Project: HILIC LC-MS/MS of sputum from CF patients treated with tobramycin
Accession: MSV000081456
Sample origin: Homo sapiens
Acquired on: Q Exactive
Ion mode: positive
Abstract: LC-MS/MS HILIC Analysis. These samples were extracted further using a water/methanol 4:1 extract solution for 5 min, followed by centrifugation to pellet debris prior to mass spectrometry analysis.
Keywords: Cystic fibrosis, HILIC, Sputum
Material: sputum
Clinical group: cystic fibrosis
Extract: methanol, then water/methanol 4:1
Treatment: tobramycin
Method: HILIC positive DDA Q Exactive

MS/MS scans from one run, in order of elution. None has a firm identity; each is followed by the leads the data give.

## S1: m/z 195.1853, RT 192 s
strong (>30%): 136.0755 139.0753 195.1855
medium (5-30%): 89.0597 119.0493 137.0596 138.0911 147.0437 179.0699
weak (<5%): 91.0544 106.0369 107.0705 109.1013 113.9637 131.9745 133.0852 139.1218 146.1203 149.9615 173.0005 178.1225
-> No annotation.

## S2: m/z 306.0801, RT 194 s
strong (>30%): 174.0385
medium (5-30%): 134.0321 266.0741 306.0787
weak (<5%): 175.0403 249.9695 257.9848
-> Likely formula C10H13N5O5 ([M+Na]+, ion C10H13N5NaO5+). Another ion of the same compound would help confirm this. Confidence 0.70.

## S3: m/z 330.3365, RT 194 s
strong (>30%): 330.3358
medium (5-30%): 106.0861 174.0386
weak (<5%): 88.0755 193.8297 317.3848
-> Ion formula C20H44NO2+; adduct and structure open.

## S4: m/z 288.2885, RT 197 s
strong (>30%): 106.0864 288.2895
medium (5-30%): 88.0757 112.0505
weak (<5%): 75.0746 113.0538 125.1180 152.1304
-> Ion formula probably C17H38NO2+. A better scan would help confirm this. Confidence 0.68.
Structure candidates for C17H34O2 [M+NH4]+, most likely first: FA 17:0, CCCCCCCCCCCCCCCCC(=O)O (0.23); Methyl hexadecanoate, CCCCCCCCCCCCCCCC(=O)OC (0.13); not listed (0.64)

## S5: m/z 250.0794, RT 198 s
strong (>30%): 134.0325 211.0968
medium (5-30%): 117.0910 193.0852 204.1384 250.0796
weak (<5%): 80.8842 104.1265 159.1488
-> Fragments: 134.0325 C4H5N3NaO+, 117.0910 C6H13O2+. Tentatively Deoxycytidine, N=c1ccn(C2CC(O)C(CO)O2)c(O)n1 (C9H13N3O4, [M+Na]+). Confidence 0.61.
Structure candidates for C9H13N3O4 [M+Na]+, most likely first: Deoxycytidine, N=c1ccn(C2CC(O)C(CO)O2)c(O)n1 (0.61); CC1OC(n2ccc(N)nc2=O)C(O)C1O (0.04); not listed (0.35)

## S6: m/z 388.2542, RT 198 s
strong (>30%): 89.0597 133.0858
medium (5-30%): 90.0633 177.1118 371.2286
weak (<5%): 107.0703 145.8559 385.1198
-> [M+NH4]+ of C16H34O9, probably Octaethylene glycol, OCCOCCOCCOCCOCCOCCOCCOCCO. Class: Organooxygen compounds. Confidence 0.70.
Structure candidates for C16H34O9 [M+NH4]+, most likely first: Octaethylene glycol, OCCOCCOCCOCCOCCOCCOCCOCCO (0.70); not listed (0.30)

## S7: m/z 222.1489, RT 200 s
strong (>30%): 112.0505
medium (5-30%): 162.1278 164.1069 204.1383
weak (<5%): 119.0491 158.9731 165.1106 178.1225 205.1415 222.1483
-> Ion formula probably C13H20NO2+.

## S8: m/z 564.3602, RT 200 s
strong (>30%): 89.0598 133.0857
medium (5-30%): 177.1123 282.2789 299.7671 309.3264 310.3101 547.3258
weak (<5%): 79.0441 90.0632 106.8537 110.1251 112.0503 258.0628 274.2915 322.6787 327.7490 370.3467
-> Ion formula probably C24H54NO13+. Class: Organooxygen compounds. Confidence 0.72.

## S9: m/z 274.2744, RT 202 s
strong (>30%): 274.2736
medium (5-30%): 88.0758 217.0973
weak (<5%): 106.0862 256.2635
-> Ion formula probably C16H36NO2+.

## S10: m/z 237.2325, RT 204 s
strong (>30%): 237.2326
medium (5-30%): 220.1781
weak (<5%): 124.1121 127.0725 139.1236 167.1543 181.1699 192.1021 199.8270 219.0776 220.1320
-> Losses from the precursor: C4H8 to 181.1699. Small ions: 167.1543 C10H19N2+, 124.1121 C8H14N+.

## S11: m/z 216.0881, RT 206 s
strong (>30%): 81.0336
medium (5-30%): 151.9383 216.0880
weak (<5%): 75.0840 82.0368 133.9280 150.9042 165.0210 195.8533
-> [M+H]+ of C10H9N5O; probably kinetin, c1coc(CNc2[nH]cnc3ncnc2-3)c1 or a near isomer. Confidence 0.80.
Structure candidates for C10H9N5O [M+H]+, most likely first: kinetin, c1coc(CNc2[nH]cnc3ncnc2-3)c1 (0.37); N-(furan-2-ylmethyl)-1H-pyrazolo[5,4-d]pyrimidin-4-amine, c1coc(CN=c2ncnc3[nH][nH]cc2-3)c1 (0.04); 3-(furan-2-ylmethyl)-7H-purin-6-imine, N=c1ncn(Cc2ccco2)c2nc[nH]c12 (0.04); not listed (0.55)

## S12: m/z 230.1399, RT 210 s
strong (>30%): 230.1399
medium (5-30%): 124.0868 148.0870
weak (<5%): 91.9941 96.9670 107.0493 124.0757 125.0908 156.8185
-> Ion formula C12H16N5+; adduct and structure open. A better scan would help confirm this. Confidence 0.98.

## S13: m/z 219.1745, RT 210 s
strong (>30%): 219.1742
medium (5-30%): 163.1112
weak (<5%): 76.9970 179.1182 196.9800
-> Likely formula C15H22O ([M+H]+, ion C15H23O+).

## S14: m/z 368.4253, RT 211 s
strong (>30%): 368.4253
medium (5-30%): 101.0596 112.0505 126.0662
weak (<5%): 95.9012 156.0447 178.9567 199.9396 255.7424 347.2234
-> Ion formula probably C25H54N+. A better scan would help confirm this.

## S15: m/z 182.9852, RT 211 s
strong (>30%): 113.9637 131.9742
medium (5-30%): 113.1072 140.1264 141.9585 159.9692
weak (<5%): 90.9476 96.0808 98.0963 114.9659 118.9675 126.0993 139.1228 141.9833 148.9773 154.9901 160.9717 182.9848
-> Likely inorganic or metal-containing ion. Confidence 0.80.

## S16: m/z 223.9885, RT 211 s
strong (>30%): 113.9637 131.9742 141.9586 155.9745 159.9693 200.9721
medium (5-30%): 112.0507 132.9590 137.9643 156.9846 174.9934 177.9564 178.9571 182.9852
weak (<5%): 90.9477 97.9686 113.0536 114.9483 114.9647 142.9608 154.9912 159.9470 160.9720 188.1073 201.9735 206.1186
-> Likely inorganic or metal-containing ion. Confidence 0.80.
